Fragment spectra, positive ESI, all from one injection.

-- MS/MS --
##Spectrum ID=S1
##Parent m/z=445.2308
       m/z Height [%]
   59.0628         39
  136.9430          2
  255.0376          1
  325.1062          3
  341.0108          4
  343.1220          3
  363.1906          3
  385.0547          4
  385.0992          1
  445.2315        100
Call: Best ion formula, uncertain: C24H33N2O6+. This ion alone may not settle the call. tR 33 s.

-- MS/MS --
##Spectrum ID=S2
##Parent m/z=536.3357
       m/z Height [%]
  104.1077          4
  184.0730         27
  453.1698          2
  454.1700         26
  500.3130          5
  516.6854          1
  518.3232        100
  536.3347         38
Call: A weak lead: LPC 18:2;O, C26H50NO8P, [M+H]+. tR 34 s.
Assigned peaks: 104.1077 C5H14NO+; 184.0730 C5H15NO4P+; 500.3130 C26H47NO6P+ (2 H2O lost); 518.3232 C26H49NO7P+ (H2O lost); 536.3347 C26H51NO8P+ precursor

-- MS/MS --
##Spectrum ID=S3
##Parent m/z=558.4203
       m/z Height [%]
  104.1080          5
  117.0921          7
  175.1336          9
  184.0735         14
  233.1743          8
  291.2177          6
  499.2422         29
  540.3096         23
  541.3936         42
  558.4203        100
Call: Neutral losses: NH3 to 541.3936. Fragments with one fitting formula: 117.0921 C6H13O2+, 104.1080 C5H14NO+. No formula scored well. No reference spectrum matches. tR 34 s.

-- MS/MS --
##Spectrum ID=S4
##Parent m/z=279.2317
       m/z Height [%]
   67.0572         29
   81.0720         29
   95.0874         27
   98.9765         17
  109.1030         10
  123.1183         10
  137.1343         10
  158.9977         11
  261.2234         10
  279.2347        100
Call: No formula scored well. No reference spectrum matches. tR 43 s.

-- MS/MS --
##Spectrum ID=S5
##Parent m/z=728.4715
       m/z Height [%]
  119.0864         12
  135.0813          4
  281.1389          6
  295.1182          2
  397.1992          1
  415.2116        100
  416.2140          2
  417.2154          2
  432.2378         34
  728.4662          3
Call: Fragments with one fitting formula: 119.0864 C9H11+. Formula candidates: C42H66NO9+ (score 0.18, explains 95%); C35H71NO12P+ (score 0.08, explains 100%). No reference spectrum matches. tR 44 s.

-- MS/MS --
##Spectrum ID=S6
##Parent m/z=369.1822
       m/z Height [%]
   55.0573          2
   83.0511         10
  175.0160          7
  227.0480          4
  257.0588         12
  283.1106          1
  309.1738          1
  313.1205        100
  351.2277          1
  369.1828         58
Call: Neutral losses: C4H8 to 313.1205. Formula candidates: C19H30O5P+ (score 0.55, explains 61%); C24H26NaO2+ (score 0.09, explains 61%). If right, neutral C19H29O5P, [M+H]+. If C19H30O5P+: fragment formulas: 313.1205 C15H22O5P+, 257.0588 C11H14O5P+, 227.0480 C10H12O4P+, 175.0160 C6H8O4P+. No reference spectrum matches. tR 48 s.

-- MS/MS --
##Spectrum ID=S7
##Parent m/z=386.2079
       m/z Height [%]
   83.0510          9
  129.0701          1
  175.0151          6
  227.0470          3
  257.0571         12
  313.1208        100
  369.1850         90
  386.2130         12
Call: Best ion formula, uncertain: C19H33NO5P+. tR 50 s.
Assigned peaks: 175.0151 C6H8O4P+; 257.0571 C11H14O5P+; 313.1208 C15H22O5P+ (C4H11N lost); 369.1850 C19H30O5P+ (NH3 lost); 386.2130 C19H33NO5P+ precursor

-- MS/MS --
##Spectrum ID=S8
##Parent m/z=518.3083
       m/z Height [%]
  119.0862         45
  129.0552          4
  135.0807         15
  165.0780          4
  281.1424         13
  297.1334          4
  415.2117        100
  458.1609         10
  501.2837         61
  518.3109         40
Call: Neutral losses: NH3 to 501.2837. Fragments with one fitting formula: 119.0862 C9H11+. No formula scored well. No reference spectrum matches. tR 51 s.

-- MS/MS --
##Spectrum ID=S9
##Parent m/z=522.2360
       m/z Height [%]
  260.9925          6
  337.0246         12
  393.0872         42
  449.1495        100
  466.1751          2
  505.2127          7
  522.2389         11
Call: Formula candidates: C23H40NO10S+ (score 0.59, explains 100%). If right, neutral C23H36O10S, [M+NH4]+. If C23H40NO10S+: assigned ions: 505.2127 C23H37O10S+, 449.1495 C19H29O10S+, 393.0872 C15H21O10S+, 337.0246 C11H13O10S+, 260.9925 C5H9O10S+. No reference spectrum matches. tR 51 s.

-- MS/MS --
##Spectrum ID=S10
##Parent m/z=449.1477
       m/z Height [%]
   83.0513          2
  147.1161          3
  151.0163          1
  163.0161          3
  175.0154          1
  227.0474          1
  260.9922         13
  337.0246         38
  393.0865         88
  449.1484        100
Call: Best ion formula, uncertain: C19H31O8P2+. A better scan would help confirm this. tR 53 s.
Structure candidates for C19H30O8P2 [M+H]+, most likely first: CC(C)(C)c1ccc(OP2(=O)OCC3(COP(=O)(O)OC3)CO2)c(C(C)(C)C)c1 0.32; something else 0.68
Assigned peaks: 260.9922 C5H11O8P2+; 337.0246 C11H15O8P2+; 393.0865 C15H23O8P2+ (C4H8 lost); 449.1484 C19H31O8P2+ precursor

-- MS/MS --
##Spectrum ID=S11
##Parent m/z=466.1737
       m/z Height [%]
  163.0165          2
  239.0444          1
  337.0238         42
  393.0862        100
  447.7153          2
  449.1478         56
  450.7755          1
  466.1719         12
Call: Best ion formula, uncertain: C19H34NO8P2+. This ion alone may not settle the call. tR 53 s.
Assigned peaks: 337.0238 C11H15O8P2+; 393.0862 C15H23O8P2+ (C4H11N lost); 449.1478 C19H31O8P2+ (NH3 lost); 466.1719 C19H34NO8P2+ precursor

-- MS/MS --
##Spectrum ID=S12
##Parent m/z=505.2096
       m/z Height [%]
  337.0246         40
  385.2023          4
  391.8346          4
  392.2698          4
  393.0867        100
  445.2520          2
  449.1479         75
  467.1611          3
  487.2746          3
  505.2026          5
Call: Neutral losses: C4H8 to 449.1479. Formula candidates: C23H37O10S+ (score 0.13, explains 67%). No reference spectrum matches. tR 54 s.

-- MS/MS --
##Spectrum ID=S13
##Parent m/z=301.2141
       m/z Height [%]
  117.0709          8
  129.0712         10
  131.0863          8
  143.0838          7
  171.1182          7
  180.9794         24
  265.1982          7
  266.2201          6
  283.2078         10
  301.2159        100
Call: Best ion formula, uncertain: C20H29O2+. tR 56 s.

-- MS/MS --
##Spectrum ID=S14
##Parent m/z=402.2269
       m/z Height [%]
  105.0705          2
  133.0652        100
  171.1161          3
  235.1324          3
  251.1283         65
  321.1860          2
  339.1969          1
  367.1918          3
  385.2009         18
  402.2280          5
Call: Best ion formula, uncertain: C23H32NO5+. tR 56 s.
Assigned peaks: 133.0652 C9H9O+; 251.1283 C14H19O4+; 385.2009 C23H29O5+ (NH3 lost); 402.2280 C23H32NO5+ precursor

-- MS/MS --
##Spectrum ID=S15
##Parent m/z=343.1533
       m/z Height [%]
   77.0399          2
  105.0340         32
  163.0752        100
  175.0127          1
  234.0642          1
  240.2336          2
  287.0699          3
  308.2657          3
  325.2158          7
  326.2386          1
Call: Tentatively Di(propylene glycol) dibenzoate, CC(COCC(C)OC(=O)c1ccccc1)OC(=O)c1ccccc1 (C20H22O5, [M+H]+). Class: Benzene and substituted derivatives. tR 58 s.
Structure candidates for C20H22O5 [M+H]+, most likely first: Di(propylene glycol) dibenzoate, CC(COCC(C)OC(=O)c1ccccc1)OC(=O)c1ccccc1 0.68; 2-(2-benzoyloxypropoxy)propyl benzoate, CC(COC(=O)c1ccccc1)OCC(C)OC(=O)c1ccccc1 0.09; 3-(3-benzoyloxypropoxy)propyl benzoate, O=C(OCCCOCCCOC(=O)c1ccccc1)c1ccccc1 0.08; 2-(1-benzoyloxypropan-2-yloxy)propyl benzoate, CC(COC(=O)c1ccccc1)OC(C)COC(=O)c1ccccc1 0.08; something else 0.07
Assigned peaks: 105.0340 C7H5O+; 163.0752 C10H11O2+

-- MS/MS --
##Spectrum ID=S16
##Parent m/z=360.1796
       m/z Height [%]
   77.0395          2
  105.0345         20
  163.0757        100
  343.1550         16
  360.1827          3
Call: Tentatively Di(propylene glycol) dibenzoate, CC(COCC(C)OC(=O)c1ccccc1)OC(=O)c1ccccc1 or a related isomer (C20H22O5, [M+NH4]+). tR 58 s.
Structure candidates for C20H22O5 [M+NH4]+, most likely first: Di(propylene glycol) dibenzoate, CC(COCC(C)OC(=O)c1ccccc1)OC(=O)c1ccccc1 0.40; 3-(3-benzoyloxypropoxy)propyl benzoate, O=C(OCCCOCCCOC(=O)c1ccccc1)c1ccccc1 0.08; 2-(2-benzoyloxypropoxy)propyl benzoate, CC(COC(=O)c1ccccc1)OCC(C)OC(=O)c1ccccc1 0.04; 2-(1-benzoyloxypropan-2-yloxy)propyl benzoate, CC(COC(=O)c1ccccc1)OC(C)COC(=O)c1ccccc1 0.03; something else 0.45
Assigned peaks: 105.0345 C7H5O+; 163.0757 C10H11O2+; 343.1550 C20H23O5+ (NH3 lost); 360.1827 C20H26NO5+ precursor

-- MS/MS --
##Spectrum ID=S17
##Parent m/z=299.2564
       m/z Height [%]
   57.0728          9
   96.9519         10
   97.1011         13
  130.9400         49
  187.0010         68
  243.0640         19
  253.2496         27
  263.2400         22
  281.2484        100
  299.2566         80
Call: Best ion formula, uncertain: C18H35O3+. A better scan would help confirm this. tR 61 s.

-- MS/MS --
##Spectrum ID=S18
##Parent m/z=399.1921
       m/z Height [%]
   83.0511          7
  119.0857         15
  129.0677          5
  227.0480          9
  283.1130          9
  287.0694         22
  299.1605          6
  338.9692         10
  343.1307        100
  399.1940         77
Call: Neutral losses: C4H8 to 343.1307. Fragments with one fitting formula: 119.0857 C9H11+. No formula scored well. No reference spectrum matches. tR 61 s.

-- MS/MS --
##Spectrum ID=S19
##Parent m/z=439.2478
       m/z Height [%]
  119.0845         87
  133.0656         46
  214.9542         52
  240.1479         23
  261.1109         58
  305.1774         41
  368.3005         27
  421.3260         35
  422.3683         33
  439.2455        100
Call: Best ion formula, uncertain: C27H35O5+. A better scan would help confirm this. tR 61 s.

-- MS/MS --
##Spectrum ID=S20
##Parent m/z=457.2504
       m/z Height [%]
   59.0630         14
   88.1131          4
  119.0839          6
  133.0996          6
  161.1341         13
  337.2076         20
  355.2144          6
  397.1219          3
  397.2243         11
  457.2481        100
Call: Fragments with one fitting formula: 88.1131 C5H14N+. No formula scored well. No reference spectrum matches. tR 61 s.

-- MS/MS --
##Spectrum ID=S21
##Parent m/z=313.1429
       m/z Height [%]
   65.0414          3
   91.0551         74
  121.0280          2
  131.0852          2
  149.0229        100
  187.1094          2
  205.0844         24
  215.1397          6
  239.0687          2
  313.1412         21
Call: [M+H]+ of C19H20O4; probably Benzyl butyl phthalate, CCCCOC(=O)c1ccccc1C(=O)OCc1ccccc1 or a near isomer. Class: Benzene and substituted derivatives. tR 66 s.
Structure candidates for C19H20O4 [M+H]+, most likely first: Benzyl butyl phthalate, CCCCOC(=O)c1ccccc1C(=O)OCc1ccccc1 0.45; something else 0.55
Assigned peaks: 91.0551 C7H7+; 149.0229 C8H5O3+; 313.1412 C19H21O4+ precursor

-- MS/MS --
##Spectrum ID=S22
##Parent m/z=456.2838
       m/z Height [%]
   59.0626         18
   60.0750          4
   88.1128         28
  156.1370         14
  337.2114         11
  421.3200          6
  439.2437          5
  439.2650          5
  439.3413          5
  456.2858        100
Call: Fragments with one fitting formula: 88.1128 C5H14N+. No formula scored well. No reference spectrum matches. tR 67 s.

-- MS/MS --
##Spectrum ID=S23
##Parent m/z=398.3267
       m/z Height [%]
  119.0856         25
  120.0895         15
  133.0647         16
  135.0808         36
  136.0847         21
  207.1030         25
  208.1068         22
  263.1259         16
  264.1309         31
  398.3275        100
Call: Best ion formula, uncertain: C23H44NO4+. tR 68 s.
Assigned peaks: 119.0856 C9H11+; 133.0647 C9H9O+; 135.0808 C9H11O+; 207.1030 C12H15O3+; 398.3275 C23H44NO4+ precursor

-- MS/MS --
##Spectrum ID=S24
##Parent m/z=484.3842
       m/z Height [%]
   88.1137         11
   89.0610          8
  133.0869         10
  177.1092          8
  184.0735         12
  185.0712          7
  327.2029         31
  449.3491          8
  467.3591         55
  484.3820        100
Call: Tentatively CCCCCCCCCCOCCOCCOCCOCCOCCOCCOCCO or a related isomer (C24H50O8, [M+NH4]+). Class: Organooxygen compounds. tR 69 s.
Structure candidates for C24H50O8 [M+NH4]+, most likely first: CCCCCCCCCCOCCOCCOCCOCCOCCOCCOCCO 0.51; CC(C)CCCCCCCOCCOCCOCCOCCOCCOCCOCCO 0.06; something else 0.43
Assigned peaks: 89.0610 C4H9O2+; 133.0869 C6H13O3+; 184.0735 C9H12O4+•; 327.2029 C14H31O8+; 449.3491 C24H49O7+ (H2O + NH3 lost); 467.3591 C24H51O8+ (NH3 lost); 484.3820 C24H54NO8+ precursor

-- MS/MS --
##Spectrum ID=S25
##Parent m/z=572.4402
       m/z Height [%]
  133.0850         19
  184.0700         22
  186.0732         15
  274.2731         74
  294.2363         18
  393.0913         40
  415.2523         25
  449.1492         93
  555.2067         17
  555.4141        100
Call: Neutral losses: NH3 to 555.4141. No formula scored well. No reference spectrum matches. tR 69 s.

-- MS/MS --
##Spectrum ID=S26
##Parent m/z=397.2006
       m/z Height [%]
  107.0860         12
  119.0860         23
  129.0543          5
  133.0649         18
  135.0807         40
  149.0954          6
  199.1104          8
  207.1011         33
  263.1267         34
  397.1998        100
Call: Best ion formula, uncertain: C24H29O5+. tR 72 s.
Structure candidates for C24H30O6 [M+H-H2O]+, most likely first: Dimethyldibenzylidene sorbitol, Cc1ccc(C2OC3COC(c4ccc(C)c(C)c4)OC3C(C(O)CO)O2)cc1C 0.10; Cc1cc(C)cc(C2OC3COC(c4cc(C)cc(C)c4)OC3C(C(O)CO)O2)c1 0.03; something else 0.87
Assigned peaks: 107.0860 C8H11+; 119.0860 C9H11+; 129.0543 C6H9O3+; 133.0649 C9H9O+; 135.0807 C9H11O+; 149.0954 C10H13O+; 207.1011 C12H15O3+; 263.1267 C15H19O4+; 397.1998 C24H29O5+ precursor

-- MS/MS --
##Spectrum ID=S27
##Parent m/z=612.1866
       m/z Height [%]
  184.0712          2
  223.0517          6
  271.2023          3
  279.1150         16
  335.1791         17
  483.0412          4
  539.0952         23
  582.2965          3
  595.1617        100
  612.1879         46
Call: Neutral losses: NH3 to 595.1617. Formula candidates: C28H36Cl2N3O8+ (score 0.13, explains 87%). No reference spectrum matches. tR 73 s.

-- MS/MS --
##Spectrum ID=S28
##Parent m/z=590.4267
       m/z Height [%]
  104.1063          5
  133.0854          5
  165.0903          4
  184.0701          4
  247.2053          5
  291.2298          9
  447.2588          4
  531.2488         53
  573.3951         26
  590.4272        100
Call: The ion is C31H60NO9+. A better scan would help confirm this. tR 81 s.

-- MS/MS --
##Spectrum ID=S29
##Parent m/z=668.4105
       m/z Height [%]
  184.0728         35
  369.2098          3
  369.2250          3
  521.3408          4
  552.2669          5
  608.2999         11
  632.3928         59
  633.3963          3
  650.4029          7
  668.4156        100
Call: Neutral losses: H2O to 650.4029, 2 H2O to 632.3928. No formula scored well. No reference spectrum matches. tR 85 s.

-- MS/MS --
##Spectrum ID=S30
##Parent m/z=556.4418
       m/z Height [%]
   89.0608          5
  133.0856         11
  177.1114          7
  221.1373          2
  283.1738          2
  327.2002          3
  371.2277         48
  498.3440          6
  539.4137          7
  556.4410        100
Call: [M+NH4]+ of C28H58O9; probably Octaethylene glycol monododecyl ether, CCCCCCCCCCCCOCCOCCOCCOCCOCCOCCOCCOCCO or a near isomer. Class: Organooxygen compounds. tR 97 s.
Structure candidates for C28H58O9 [M+NH4]+, most likely first: Octaethylene glycol monododecyl ether, CCCCCCCCCCCCOCCOCCOCCOCCOCCOCCOCCOCCO 0.71; something else 0.29
Assigned peaks: 89.0608 C4H9O2+; 133.0856 C6H13O3+; 177.1114 C8H17O4+; 221.1373 C10H21O5+; 327.2002 C14H31O8+; 371.2277 C16H35O9+; 539.4137 C28H59O9+ (NH3 lost); 556.4410 C28H62NO9+ precursor

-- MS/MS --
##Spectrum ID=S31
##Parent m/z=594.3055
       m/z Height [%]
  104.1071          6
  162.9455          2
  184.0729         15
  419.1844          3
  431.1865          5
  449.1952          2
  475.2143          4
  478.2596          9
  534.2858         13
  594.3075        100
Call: Neutral losses: C2H4O2 to 534.2858. Fragments with one fitting formula: 104.1071 C5H14NO+. Commonly read as 104.1071 (choline), though other structures fit. No formula scored well. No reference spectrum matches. tR 97 s.

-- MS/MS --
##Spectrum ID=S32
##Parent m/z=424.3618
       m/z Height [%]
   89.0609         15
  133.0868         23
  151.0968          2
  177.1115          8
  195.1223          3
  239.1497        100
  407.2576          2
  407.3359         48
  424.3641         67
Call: [M+NH4]+ of C22H46O6; probably Laureth-5, CCCCCCCCCCCCOCCOCCOCCOCCOCCO or a near isomer. Class: Organooxygen compounds. tR 107 s.
Structure candidates for C22H46O6 [M+NH4]+, most likely first: Laureth-5, CCCCCCCCCCCCOCCOCCOCCOCCOCCO 0.78; CCCCCCCCCCC(C)OCCOCCOCCOCCOCCO 0.04; something else 0.18
Assigned peaks: 239.1497 C10H23O6+; 407.3359 C22H47O6+ (NH3 lost); 424.3641 C22H50NO6+ precursor

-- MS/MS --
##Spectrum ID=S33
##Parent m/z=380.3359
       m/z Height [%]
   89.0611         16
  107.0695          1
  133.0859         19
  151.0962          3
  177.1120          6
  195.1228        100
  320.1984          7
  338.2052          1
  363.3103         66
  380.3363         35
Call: [M+NH4]+ of C20H42O5; probably 3,6,9,12-Tetraoxatetracosan-1-ol, CCCCCCCCCCCCOCCOCCOCCOCCO or a near isomer. Class: Organooxygen compounds. tR 109 s.
Structure candidates for C20H42O5 [M+NH4]+, most likely first: 3,6,9,12-Tetraoxatetracosan-1-ol, CCCCCCCCCCCCOCCOCCOCCOCCO 0.79; 2-[2-[2-[2-(3-methylundecoxy)ethoxy]ethoxy]ethoxy]ethanol, CCCCCCCCC(C)CCOCCOCCOCCOCCO 0.04; something else 0.17
Assigned peaks: 195.1228 C8H19O5+; 363.3103 C20H43O5+ (NH3 lost); 380.3363 C20H46NO5+ precursor

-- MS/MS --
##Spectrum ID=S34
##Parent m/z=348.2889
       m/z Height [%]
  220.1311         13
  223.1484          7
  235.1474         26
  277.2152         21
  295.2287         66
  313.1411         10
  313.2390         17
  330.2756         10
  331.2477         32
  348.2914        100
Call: Best ion formula, uncertain: C22H38NO2+. tR 119 s.

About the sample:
Species: Rattus norvegicus
Sample metadata: material: plasma; method: reversed phase LC-QTOF; genotype: low capacity runner; treatment: ad libitum feeding; time: 52 weeks of diet; feeding state: Fed
Data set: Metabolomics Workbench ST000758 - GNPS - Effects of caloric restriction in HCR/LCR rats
Keywords: Metabolomics Workbench, ST000758, MS analysis
